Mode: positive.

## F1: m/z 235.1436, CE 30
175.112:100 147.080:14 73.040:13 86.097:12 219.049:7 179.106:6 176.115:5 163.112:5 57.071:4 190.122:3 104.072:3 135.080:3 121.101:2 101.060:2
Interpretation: Likely formula C13H18N2O2 ([M+H]+, ion C13H19N2O2+). RT 11.4 min.

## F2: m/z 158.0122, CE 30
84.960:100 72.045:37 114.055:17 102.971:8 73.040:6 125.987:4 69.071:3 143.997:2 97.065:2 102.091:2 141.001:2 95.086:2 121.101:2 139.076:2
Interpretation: No confident match or formula. RT 11.5 min.

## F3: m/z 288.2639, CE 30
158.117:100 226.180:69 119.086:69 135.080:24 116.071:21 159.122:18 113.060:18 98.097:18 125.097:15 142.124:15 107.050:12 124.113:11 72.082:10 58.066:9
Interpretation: Small ions: 116.071 C5H10NO2+, 98.097 C6H12N+. RT 11.4 min.

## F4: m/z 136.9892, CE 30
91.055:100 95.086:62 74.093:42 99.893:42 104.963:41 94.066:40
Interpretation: Reads as iron adduct ion (FeC2H9O3+). A better scan would help confirm this. RT 11.4 min.

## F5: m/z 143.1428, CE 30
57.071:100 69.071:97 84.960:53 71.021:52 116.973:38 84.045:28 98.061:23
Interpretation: Likely formula C9H18O ([M+H]+, ion C9H19O+). A better scan would help confirm this. RT 11.4 min.
Ranked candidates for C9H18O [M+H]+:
- nonanal, CCCCCCCCC=O: 0.30
- 3,5,5-Trimethylhexanal, CC(CC=O)CC(C)(C)C: 0.16
- 2-Methyloctanal, CCCCCCC(C)C=O: 0.05
- other: 0.49

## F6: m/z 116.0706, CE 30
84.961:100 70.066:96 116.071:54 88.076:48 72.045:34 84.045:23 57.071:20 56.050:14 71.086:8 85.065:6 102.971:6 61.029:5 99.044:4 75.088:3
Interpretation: Precursor loses CO to 88.076, CH4O to 84.045, CH2O2 to 70.066, C2H4O2 to 56.050. Likely formula C5H9NO2 ([M+H]+, ion C5H10NO2+). RT 11.5 min.

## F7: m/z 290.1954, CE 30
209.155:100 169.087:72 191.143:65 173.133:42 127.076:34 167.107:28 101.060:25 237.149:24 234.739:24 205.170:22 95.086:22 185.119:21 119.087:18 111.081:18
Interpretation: Best ion formula, uncertain: C14H28NO5+. RT 11.4 min.

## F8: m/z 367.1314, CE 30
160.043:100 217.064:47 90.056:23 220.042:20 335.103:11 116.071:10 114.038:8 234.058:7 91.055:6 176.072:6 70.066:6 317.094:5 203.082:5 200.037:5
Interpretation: [M+H]+ of C17H22N2O5S, probably COC(=O)C(NC(=O)Cc1ccccc1)C1NC(C(=O)O)C(C)(C)S1. RT 11.4 min.
Ranked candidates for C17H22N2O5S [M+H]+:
- COC(=O)C(NC(=O)Cc1ccccc1)C1NC(C(=O)O)C(C)(C)S1: 0.72
- other: 0.28

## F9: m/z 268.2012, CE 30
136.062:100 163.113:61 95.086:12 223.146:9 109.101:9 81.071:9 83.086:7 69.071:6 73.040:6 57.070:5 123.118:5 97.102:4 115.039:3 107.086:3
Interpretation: Small ions: 163.113 C11H15O+, 109.101 C8H13+, 95.086 C7H11+, 83.086 C6H11+, 81.071 C6H9+, 73.040 C2H5N2O+, 69.071 C5H9+, 57.070 C4H9+. RT 11.4 min.

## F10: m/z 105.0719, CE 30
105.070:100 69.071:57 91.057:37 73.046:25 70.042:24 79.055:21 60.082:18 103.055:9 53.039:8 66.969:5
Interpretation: Precursor loses CH4O to 73.046. Small ions: 103.055 C8H7+, 79.055 C6H7+. RT 11.5 min.

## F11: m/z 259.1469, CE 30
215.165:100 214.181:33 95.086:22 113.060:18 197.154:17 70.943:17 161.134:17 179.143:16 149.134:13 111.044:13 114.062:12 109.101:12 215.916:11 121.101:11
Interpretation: Small ions: 161.134 C12H17+, 121.101 C9H13+, 113.060 C6H9O2+, 111.044 C6H7O2+, 109.101 C8H13+, 95.086 C7H11+. RT 11.5 min.

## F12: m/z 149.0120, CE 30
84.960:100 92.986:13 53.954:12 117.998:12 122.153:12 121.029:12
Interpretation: Likely inorganic or metal-containing ion. RT 11.5 min.

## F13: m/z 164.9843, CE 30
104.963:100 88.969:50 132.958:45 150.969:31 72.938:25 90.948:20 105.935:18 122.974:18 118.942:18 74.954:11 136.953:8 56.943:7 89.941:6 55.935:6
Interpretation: Likely inorganic or metal-containing ion. RT 11.3 min.

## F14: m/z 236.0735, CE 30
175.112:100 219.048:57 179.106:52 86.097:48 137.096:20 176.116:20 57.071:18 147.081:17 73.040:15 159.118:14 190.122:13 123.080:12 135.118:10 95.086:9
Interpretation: Precursor loses NH3 to 219.048. The ion is C12H14NO2S+. Another ion of the same compound would help confirm this. RT 11.4 min.

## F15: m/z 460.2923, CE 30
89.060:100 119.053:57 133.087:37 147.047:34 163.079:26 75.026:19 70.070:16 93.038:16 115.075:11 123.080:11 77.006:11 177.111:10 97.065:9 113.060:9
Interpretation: Small ions: 133.087 C6H13O3+, 113.060 C6H9O2+, 97.065 C6H9O+, 89.060 C4H9O2+. Often a marker: 133.087 (polyethylene glycol unit), 89.060 (polyethylene glycol unit); isomers are possible. RT 11.5 min.

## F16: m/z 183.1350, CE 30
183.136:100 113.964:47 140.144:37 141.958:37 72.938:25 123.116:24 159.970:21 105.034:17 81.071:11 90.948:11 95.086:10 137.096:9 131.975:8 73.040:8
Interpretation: Small ions: 137.096 C9H13O+. RT 11.4 min.

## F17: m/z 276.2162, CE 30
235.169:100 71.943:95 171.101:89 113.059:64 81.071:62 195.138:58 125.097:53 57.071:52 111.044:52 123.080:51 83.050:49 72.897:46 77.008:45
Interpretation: Best ion formula, uncertain: C14H30NO4+. A better scan would help confirm this. RT 11.3 min.

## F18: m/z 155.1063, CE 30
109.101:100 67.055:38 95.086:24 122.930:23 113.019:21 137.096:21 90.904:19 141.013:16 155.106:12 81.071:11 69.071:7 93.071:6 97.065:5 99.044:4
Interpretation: Precursor loses H2O to 137.096, CH2O2 to 109.101, C2H4O2 to 95.086. Likely formula C9H14O2 ([M+H]+, ion C9H15O2+). RT 11.5 min.

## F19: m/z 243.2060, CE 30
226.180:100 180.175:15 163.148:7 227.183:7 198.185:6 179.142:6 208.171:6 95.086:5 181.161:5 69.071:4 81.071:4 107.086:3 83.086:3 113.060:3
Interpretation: Likely formula C13H26N2O2 ([M+H]+, ion C13H27N2O2+). RT 11.4 min.

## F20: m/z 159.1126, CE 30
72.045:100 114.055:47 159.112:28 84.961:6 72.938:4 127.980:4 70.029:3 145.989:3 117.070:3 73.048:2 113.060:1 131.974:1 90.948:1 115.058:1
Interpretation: Precursor loses C2H7N to 114.055. Tentatively N,N-dimethylmorpholine-4-carboxamide, CN(C)C(=O)N1CCOCC1 (C7H14N2O2, [M+H]+). RT 11.5 min.
Ranked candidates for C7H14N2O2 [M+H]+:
- N,N-dimethylmorpholine-4-carboxamide, CN(C)C(=O)N1CCOCC1: 0.55
- other: 0.45

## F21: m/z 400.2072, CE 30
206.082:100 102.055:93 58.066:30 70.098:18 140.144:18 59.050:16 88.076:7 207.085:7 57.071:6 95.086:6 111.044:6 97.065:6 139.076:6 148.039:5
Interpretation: Small ions: 148.039 C8H6NO2+, 140.144 C9H18N+, 111.044 C6H7O2+, 102.055 C4H8NO2+, 97.065 C6H9O+, 95.086 C7H11+, 88.076 C4H10NO+. RT 11.5 min.

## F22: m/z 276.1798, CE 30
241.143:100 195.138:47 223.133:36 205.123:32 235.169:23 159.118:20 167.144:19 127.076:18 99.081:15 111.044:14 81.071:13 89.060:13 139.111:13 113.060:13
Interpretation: Precursor loses H2O + NH3 to 241.143. Likely formula C13H22O5 ([M+NH4]+, ion C13H26NO5+). RT 11.3 min.

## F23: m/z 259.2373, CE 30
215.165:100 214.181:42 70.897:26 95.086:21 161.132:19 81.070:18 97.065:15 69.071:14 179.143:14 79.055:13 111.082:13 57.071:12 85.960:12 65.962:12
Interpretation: Precursor loses C2H7N to 214.181. Best ion formula, uncertain: C14H31N2O2+. The call may need more than this one scan. Much of the strong signal is not assigned to this ion. RT 11.4 min.

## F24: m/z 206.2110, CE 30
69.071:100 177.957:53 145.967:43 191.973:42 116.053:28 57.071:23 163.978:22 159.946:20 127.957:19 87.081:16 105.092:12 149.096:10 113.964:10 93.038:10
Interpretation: Likely formula C11H24O2 ([M+NH4]+, ion C11H28NO2+). Much of the strong signal is not assigned to this ion. RT 11.4 min.

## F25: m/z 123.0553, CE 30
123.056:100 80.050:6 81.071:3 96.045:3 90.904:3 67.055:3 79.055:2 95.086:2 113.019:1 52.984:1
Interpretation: Precursor loses HCN to 96.045, HNCO to 80.050. [M+H]+ of C6H6N2O, probably Nicotinamide, NC(=O)c1cccnc1. RT 11.4 min.

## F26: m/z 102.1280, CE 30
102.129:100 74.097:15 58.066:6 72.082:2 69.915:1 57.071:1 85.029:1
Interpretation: Precursor loses C2H4 to 74.097. [M+H]+ of C6H15N, probably Triethylamine, CCN(CC)CC. RT 11.5 min.
Ranked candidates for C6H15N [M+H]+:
- Triethylamine, CCN(CC)CC: 0.77
- other: 0.23

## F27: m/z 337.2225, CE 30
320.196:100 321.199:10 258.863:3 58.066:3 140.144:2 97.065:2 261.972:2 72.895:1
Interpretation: Best ion formula, uncertain: C17H29N4O3+. Another ion of the same compound would help confirm this. RT 11.3 min.

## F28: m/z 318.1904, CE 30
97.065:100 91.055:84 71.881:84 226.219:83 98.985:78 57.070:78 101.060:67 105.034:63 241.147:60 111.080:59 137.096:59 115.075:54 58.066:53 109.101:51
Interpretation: Best ion formula, uncertain: C15H28NO6+. A better scan would help confirm this. RT 11.4 min.

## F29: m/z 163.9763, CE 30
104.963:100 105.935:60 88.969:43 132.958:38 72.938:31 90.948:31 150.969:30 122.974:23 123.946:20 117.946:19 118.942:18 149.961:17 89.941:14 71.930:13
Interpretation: Likely inorganic or metal-containing ion. RT 11.4 min.

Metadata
Sample origin: Homo sapiens
Instrument: Agilent 6545 QTOF
Preparation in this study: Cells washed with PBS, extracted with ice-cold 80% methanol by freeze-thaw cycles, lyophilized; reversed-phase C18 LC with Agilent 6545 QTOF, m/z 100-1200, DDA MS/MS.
Material: breast cancer cells
Extract: 80% methanol
Genotype: control (empty vector)
Strain: MDA-MB-231
Sample: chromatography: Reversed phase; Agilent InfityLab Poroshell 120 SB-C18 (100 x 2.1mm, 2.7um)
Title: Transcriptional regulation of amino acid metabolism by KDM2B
